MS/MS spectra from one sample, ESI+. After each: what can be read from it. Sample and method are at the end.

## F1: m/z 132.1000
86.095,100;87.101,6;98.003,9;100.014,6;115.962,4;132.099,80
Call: Mass differences fit CH2O2 to 86.095. Small ions: 86.095 C5H12N+. No formula scored well. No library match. Observed at 635 s.

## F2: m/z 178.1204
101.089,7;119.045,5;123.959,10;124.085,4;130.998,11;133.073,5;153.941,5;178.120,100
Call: The ion is C11H16NO+. This scan alone may not settle the call. Observed at 636 s.

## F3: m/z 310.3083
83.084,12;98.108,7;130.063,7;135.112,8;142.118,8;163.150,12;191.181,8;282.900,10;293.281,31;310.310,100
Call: Mass differences fit NH3 to 293.281. Small ions: 83.084 C6H11+. No formula scored well. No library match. Observed at 636 s.

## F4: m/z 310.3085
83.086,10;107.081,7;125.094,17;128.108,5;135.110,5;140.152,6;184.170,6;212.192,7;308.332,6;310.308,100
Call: The ion is C20H40NO+. Observed at 638 s.

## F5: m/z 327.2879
117.067,12;141.125,14 [C9H17O+];228.899,14;253.253,23;261.887,12;263.238,12;284.912,16;299.256,100 [C18H35O3+];300.261,14;327.287,24 [precursor]
Call: Best ion formula, uncertain: C20H39O3+. (p = 0.81). Observed at 638 s.

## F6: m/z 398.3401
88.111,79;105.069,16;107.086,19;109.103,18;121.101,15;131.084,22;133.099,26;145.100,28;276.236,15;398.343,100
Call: Formula candidates: C27H44NO+ (score 0.70, explains 47%). If right, neutral C27H43NO, [M+H]+. Assuming C27H44NO+: fragments: 145.100 C11H13+, 133.099 C10H13+, 131.084 C10H11+, 121.101 C9H13+, 105.069 C8H9+, 88.111 C5H14N+. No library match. Observed at 639 s.

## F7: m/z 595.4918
109.099,8 [C8H13+];123.114,13;165.123,8;223.166,11 [C14H23O2+];261.217,13 [C18H29O+];279.229,100 [C18H31O2+];280.228,13;281.245,10 [C18H33O2+];297.240,38 [C18H33O3+];299.255,10 [C18H35O3+]
Call: C36H67O6+; most likely C36H66O6 as [M+H]+. No structure assigned. (p = 0.71). Observed at 640 s.
Ranked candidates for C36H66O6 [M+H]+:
- CCCCCCC(O)CC1OC1CCCCCCCC(=O)OC(CC=CCCCCCCCC(=O)O)CCCCCC (7%)
- none of these (93%)

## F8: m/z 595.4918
81.069,10 [C6H9+];109.101,9 [C8H13+];123.116,9 [C9H15+];261.214,16;263.233,9 [C18H31O+];279.228,100 [C18H31O2+];280.233,19;281.244,21 [C18H33O2+];297.239,41 [C18H33O3+];299.258,21
Call: C36H67O6+; most likely C36H66O6 as [M+H]+. No structure assigned. (p = 0.71). Observed at 641 s.
Ranked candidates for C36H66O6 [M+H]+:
- CCCCCCC(O)CC1OC1CCCCCCCC(=O)OC(CC=CCCCCCCCC(=O)O)CCCCCC (7%)
- none of these (93%)

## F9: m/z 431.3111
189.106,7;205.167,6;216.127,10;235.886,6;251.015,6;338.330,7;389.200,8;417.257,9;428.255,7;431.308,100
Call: Best ion formula, uncertain: C25H44NaO4+. Another ion of the same compound would help confirm this. Observed at 647 s.

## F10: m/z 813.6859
86.095,6 [C5H12N+];184.072,100 [C5H15NO4P+];185.075,6;535.269,4;550.568,6;551.506,5 [C34H67N2O3+];810.516,3;810.669,2;811.672,3;813.682,19 [precursor]
Call: Best ion formula, uncertain: C47H94N2O6P+. (p = 0.59). Observed at 649 s.

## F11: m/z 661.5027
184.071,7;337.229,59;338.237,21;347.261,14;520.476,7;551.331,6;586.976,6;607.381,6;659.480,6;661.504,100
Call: No formula scored well. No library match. Observed at 650 s.

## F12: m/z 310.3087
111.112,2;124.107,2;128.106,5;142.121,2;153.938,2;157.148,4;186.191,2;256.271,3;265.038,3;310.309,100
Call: Best ion formula, uncertain: C20H40NO+. Observed at 651 s.

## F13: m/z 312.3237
125.134,2;133.926,1;156.137,2 [C9H18NO+];250.044,2;256.263,23 [C16H34NO+];257.265,4;270.278,2 [C17H36NO+];271.123,1;310.307,15;312.324,100 [precursor]
Call: C20H42NO+; most likely C20H41NO as [M+H]+. No structure assigned. (p = 0.79). Observed at 652 s.
Ranked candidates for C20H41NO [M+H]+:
- N-butylhexadecanamide, CCCCCCCCCCCCCCCC(=O)NCCCC (13%)
- none of these (87%)

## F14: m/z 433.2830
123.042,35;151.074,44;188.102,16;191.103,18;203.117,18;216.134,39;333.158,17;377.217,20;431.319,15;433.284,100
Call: [M+H]+ of C28H36N2O2; best candidate, uncertain: CCOc1ccc2c(c1)C(C)=CC(C)(C)N2c1cc(OCC)cc2c1NC(C)(C)C=C2C. Observed at 652 s.

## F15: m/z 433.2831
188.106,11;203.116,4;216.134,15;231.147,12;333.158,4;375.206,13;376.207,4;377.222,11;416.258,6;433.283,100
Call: The ion is C28H37N2O2+. This scan alone may not settle the call. Observed at 654 s.

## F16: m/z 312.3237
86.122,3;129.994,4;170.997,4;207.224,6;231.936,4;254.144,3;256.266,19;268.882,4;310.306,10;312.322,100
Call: Best ion formula, uncertain: C20H42NO+. This scan alone may not settle the call. Observed at 654 s.

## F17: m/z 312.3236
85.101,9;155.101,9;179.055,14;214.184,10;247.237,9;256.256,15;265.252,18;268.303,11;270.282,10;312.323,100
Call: Best ion formula, uncertain: C20H42NO+. This scan alone may not settle the call. Observed at 655 s.

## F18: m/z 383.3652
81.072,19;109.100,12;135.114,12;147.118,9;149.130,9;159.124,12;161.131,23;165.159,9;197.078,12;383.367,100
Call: Small ions: 161.131 C12H17+, 109.100 C8H13+. No formula scored well. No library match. Observed at 655 s.

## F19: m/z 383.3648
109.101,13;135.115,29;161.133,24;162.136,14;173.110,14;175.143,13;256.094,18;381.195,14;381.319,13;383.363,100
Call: Best ion formula, uncertain: C28H47+. This scan alone may not settle the call. Observed at 656 s.

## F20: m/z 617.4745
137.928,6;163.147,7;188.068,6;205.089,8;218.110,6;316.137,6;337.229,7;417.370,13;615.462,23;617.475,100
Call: Small ions: 163.147 C12H19+. No formula scored well. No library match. Observed at 657 s.

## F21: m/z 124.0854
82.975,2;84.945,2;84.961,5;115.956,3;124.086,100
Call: Best ion formula, uncertain: C6H10N3+. This scan alone may not settle the call. Observed at 661 s.

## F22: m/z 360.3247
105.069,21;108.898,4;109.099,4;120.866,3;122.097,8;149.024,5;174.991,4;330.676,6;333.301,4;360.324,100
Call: [M+H]+ of C24H41NO; a weak lead is C16 0 N-Acyl 2-phenylethylamine, CCCCCCCCCCCCCCCC(=O)NCCc1ccccc1 or something close to it. Observed at 664 s.

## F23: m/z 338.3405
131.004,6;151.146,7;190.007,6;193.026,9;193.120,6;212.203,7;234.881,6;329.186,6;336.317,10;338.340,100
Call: Best ion formula, uncertain: C22H44NO+. This scan alone may not settle the call. Observed at 664 s.

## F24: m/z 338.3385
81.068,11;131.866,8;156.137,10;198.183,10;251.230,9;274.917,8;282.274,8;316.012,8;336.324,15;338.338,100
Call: Best ion formula, uncertain: C22H44NO+. This scan alone may not settle the call. Observed at 665 s.

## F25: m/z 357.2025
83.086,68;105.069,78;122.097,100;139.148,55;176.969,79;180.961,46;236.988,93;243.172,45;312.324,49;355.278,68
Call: Small ions: 105.069 C8H9+, 83.086 C6H11+. No formula scored well. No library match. Observed at 666 s.

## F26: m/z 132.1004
86.097,100 [C5H12N+];98.005,17;106.016,14;115.965,8;119.033,9;119.954,5;121.967,10;132.099,90 [precursor]
Call: C6H14NO2+; most likely C6H13NO2 as [M+H]+. No structure assigned. Likely class: Carboxylic acids and derivatives. This scan alone may not settle the call. (p = 0.93). Observed at 667 s.
Ranked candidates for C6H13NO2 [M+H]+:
- Leucine, CC(C)CC(N)C(=O)O (47%)
- Isoleucine, CCC(C)C(N)C(=O)O (6%)
- none of these (47%)

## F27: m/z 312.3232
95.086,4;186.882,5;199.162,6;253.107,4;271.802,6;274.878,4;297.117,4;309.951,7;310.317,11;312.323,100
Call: Best ion formula, uncertain: C20H42NO+. This scan alone may not settle the call. Observed at 667 s.

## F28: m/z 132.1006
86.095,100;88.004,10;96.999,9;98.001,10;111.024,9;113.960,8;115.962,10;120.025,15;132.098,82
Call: Mass differences fit CH2O2 to 86.095. Small ions: 86.095 C5H12N+. Formula candidates: C6H14NO2+ (score 0.16, explains 31%). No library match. Observed at 668 s.

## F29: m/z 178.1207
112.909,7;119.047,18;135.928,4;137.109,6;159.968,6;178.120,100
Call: Best ion formula, uncertain: C11H16NO+. This scan alone may not settle the call. Observed at 670 s.

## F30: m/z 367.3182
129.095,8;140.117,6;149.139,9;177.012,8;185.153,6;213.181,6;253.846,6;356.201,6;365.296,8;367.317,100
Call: Best ion formula, uncertain: C21H44NaO3+. This scan alone may not settle the call. Observed at 672 s.

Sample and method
Organism or sample type: Mus musculus
MS platform: maXis
Preparation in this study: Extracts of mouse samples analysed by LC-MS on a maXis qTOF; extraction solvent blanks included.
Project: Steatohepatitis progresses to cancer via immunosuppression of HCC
Keywords: HCC, NAFLD, NASH
